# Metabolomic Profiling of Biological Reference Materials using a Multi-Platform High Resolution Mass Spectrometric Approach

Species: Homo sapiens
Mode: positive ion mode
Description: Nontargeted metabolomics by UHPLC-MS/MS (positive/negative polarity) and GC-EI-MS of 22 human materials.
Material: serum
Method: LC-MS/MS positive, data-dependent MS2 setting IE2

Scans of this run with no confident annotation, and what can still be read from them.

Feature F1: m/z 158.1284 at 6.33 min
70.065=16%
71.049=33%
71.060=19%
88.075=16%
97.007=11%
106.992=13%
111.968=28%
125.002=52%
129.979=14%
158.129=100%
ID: The ion is C7H16N3O+. Possibly formed in the source.

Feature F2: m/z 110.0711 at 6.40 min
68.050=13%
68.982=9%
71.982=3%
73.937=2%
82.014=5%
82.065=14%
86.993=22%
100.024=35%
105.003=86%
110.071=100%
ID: Ion C5H8N3+, likely [M+H]+ of C5H7N3; structure open.

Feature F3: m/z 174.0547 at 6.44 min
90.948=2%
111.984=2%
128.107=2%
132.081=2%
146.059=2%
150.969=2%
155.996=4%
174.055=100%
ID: Ion C10H8NO2+, likely [M+H]+ of C10H7NO2; structure open.

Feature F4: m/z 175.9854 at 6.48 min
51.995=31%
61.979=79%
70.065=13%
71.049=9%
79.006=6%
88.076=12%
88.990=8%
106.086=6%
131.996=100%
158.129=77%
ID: Ion C4H3ClN3O3+, likely [M+H]+ of C4H2ClN3O3; structure open. Estimated probability 0.72.
Fragment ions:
- 61.979 CHClN+
- 88.990 C2H2ClN2+
- 131.996 C3H3ClN3O+

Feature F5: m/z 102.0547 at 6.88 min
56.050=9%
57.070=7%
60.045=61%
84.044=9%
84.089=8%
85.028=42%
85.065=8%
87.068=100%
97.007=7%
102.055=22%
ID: The ion is C4H8NO2+. Estimated probability 1.00.
Fragment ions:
- 56.050 C3H6N+
- 60.045 C2H6NO+
- 84.044 C4H6NO+
- 85.028 C4H5O2+
- 102.055 C4H8NO2+ (precursor)

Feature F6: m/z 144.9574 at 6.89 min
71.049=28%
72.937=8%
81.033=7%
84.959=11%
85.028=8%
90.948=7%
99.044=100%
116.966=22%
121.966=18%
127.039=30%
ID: Not annotated.

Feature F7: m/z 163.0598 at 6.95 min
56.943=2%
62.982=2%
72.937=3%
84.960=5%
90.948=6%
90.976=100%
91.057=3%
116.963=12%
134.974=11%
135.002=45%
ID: Tentative composition C6H11O5+. This ion alone may not settle the call. Much of the strong signal is not assigned to this ion.

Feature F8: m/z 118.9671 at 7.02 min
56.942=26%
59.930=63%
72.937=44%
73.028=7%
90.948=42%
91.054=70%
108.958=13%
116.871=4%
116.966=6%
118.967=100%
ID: Likely inorganic or metal-containing ion. Estimated probability 0.80.

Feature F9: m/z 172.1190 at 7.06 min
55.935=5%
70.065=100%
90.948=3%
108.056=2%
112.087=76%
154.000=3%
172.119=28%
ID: Ion C6H14N5O+, likely [M+H]+ of C6H13N5O; structure open. Estimated probability 0.87.
Fragment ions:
- 70.065 C4H8N+
- 112.087 C5H10N3+
- 172.119 C6H14N5O+ (precursor)

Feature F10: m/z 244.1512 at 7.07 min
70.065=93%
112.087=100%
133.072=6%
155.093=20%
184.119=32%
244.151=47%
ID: By mass alone: 155.093 C6H11N4O+, 112.087 C5H10N3+.

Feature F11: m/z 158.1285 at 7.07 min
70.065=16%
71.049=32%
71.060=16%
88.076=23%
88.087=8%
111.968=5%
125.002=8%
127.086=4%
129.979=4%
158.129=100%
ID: Ion C7H16N3O+, likely [M+H]+ of C7H15N3O; structure open. Estimated probability 0.83.
Fragment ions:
- 70.065 C4H8N+
- 71.049 C4H7O+
- 71.060 C3H7N2+
- 88.076 C4H10NO+
- 88.087 C3H10N3+
- 127.086 C6H11N2O+
- 158.129 C7H16N3O+ (precursor)

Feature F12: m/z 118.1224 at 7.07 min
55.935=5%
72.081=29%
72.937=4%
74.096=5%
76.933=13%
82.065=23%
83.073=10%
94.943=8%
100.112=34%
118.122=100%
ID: Ion C6H16NO+, likely [M+H]+ of C6H15NO; structure open. Estimated probability 0.79.
Possible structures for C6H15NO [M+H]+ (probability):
- N,N-Diethylethanolamine, CCN(CC)CCO 0.18
- other 0.82
Fragment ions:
- 72.081 C4H10N+
- 74.096 C4H12N+
- 100.112 C6H14N+
- 118.122 C6H16NO+ (precursor)

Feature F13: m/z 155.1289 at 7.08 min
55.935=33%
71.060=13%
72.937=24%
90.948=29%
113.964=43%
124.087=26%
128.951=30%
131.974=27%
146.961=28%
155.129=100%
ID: Ion C7H15N4+, likely [M+H]+ of C7H14N4; structure open. Much of the strong signal is not assigned to this ion.

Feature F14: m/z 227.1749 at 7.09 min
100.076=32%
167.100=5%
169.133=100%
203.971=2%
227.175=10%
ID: Ion C12H23N2O2+, likely [M+H]+ of C12H22N2O2; structure open. Estimated probability 0.85.
Fragment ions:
- 100.076 C5H10NO+
- 169.133 C9H17N2O+
- 227.175 C12H23N2O2+ (precursor)

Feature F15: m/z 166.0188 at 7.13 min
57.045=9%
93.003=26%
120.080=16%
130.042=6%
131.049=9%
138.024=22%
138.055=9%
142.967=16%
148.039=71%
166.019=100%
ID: Tentative composition C6H10Cl2N+. A better scan would help confirm this.

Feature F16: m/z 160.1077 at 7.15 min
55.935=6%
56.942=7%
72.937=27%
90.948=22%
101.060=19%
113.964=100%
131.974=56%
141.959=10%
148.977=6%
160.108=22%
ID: Ion C6H14N3O2+, likely [M+H]+ of C6H13N3O2; structure open. Much of the strong signal is not assigned to this ion.

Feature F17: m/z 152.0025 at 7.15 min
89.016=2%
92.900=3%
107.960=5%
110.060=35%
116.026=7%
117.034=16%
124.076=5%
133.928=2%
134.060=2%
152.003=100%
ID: Precursor loses HCl to 116.026.

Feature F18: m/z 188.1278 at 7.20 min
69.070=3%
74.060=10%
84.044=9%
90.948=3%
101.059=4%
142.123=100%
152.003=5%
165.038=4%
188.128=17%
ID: Likely 4-methyl-2-(2-oxopropylamino)pentanoic acid, CC(=O)CNC(CC(C)C)C(=O)O or a close isomer (C9H17NO3, [M+H]+). Estimated probability 0.71.
Possible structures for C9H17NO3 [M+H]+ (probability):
- 4-methyl-2-(2-oxopropylamino)pentanoic acid, CC(=O)CNC(CC(C)C)C(=O)O 0.71
- CC(C)CC(NC(C)C=O)C(=O)O 0.06
- other 0.23
Fragment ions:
- 74.060 C3H8NO+
- 84.044 C4H6NO+
- 142.123 C8H16NO+
- 188.128 C9H18NO3+ (precursor)

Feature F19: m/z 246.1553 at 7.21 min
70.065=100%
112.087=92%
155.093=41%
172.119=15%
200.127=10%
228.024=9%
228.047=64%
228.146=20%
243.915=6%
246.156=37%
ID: Tentative composition C9H20N5O3+. Estimated probability 0.63.
Possible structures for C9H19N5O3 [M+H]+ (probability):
- Arginylalanine, CC(NC(=O)C(N)CCCNC(=N)N)C(=O)O 0.46
- other 0.54
Fragment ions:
- 70.065 C4H8N+
- 112.087 C5H10N3+
- 155.093 C6H11N4O+
- 172.119 C6H14N5O+
- 228.146 C9H18N5O2+
- 246.156 C9H20N5O3+ (precursor)

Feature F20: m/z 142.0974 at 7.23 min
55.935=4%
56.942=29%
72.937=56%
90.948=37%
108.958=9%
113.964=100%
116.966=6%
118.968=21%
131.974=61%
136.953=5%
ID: Likely inorganic or metal-containing ion. Estimated probability 0.80.

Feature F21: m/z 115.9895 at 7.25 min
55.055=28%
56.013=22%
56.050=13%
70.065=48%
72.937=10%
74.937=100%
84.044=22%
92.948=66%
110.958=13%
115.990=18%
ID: By mass alone: 56.013 C2H2NO+.

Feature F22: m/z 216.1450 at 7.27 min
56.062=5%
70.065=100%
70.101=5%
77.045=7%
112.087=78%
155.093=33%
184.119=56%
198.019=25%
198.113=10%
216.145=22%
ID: Tentative composition C8H18N5O2+. Estimated probability 0.68.
Possible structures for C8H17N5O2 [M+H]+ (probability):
- N-acetyl-2-amino-5-(hydrazinylmethylideneamino)pentanamide, CC(=O)NC(=O)C(N)CCCN=CNN 0.12
- other 0.88
Fragment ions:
- 70.065 C4H8N+
- 112.087 C5H10N3+
- 155.093 C6H11N4O+
- 184.119 C7H14N5O+
- 216.145 C8H18N5O2+ (precursor)

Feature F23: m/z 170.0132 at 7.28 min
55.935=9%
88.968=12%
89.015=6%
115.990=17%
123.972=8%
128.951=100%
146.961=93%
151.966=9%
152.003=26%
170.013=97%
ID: Probably not a sample metabolite as such: iron adduct ion, FeC5H10N2O+. Estimated probability 0.81.

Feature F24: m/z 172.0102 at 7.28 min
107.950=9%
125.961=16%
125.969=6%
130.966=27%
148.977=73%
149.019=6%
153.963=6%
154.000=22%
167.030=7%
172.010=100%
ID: Precursor loses H2O to 154.000.

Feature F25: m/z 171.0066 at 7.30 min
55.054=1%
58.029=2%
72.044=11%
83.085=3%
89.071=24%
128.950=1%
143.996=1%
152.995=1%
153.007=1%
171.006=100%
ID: Unknown.

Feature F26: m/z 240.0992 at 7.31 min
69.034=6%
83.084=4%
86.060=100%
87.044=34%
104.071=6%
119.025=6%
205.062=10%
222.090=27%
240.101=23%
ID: Tentative composition C10H19KNO3+. This ion alone may not settle the call. Estimated probability 0.52.
Fragment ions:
- 69.034 C4H5O+
- 86.060 C4H8NO+
- 87.044 C4H7O2+
- 104.071 C4H10NO2+
- 119.025 C6H8K+
- 205.062 C10H14KO2+
- 240.101 C10H19KNO3+ (precursor)

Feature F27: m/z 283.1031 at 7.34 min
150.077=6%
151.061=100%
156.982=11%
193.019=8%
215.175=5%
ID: Ion C11H15N4O5+, likely [M+H]+ of C11H14N4O5; structure open. Estimated probability 0.71.
Possible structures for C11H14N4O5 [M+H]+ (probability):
- 1-Methylinosine, Cn1cnc2c(ncn2C2OC(CO)C(O)C2O)c1=O 0.28
- Cn1cnc(=O)c2ncn(C3OC(CO)C(O)C3O)c21 0.03
- other 0.69
Fragment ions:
- 151.061 C6H7N4O+

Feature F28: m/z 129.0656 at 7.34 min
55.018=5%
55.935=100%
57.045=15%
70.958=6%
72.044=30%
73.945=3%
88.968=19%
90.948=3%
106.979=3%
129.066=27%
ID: Tentative composition C5H9N2O2+.

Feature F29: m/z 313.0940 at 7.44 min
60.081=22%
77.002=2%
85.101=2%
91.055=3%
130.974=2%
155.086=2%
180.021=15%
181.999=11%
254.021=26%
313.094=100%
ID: Precursor loses C3H9N to 254.021. By mass alone: 155.086 C12H11+, 91.055 C7H7+, 85.101 C6H13+, 60.081 C3H10N+. Candidate ion formulas, none certain: C13H18N2O5P+ 0.10.

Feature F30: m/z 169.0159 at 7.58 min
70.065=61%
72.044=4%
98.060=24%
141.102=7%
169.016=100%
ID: Tentative composition C7H6ClN2O+.

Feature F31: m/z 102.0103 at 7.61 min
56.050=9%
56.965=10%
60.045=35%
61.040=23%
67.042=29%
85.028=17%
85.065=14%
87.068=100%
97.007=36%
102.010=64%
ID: Tentative composition C4H5ClN+. This ion alone may not settle the call.

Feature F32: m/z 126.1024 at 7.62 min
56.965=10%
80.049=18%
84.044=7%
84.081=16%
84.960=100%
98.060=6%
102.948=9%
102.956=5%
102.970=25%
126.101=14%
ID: Tentative composition C6H12N3+. Much of the strong signal is not assigned to this ion.

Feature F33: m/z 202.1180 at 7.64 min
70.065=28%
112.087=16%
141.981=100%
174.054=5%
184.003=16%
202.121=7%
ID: Tentative composition C8H16N3O3+. This ion alone may not settle the call. Much of the strong signal is not assigned to this ion.

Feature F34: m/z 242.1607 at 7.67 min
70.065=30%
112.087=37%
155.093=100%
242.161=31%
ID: Tentative composition C10H20N5O2+. This ion alone may not settle the call. Estimated probability 0.56.
Fragment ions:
- 70.065 C4H8N+
- 112.087 C5H10N3+
- 155.093 C6H11N4O+
- 242.161 C10H20N5O2+ (precursor)
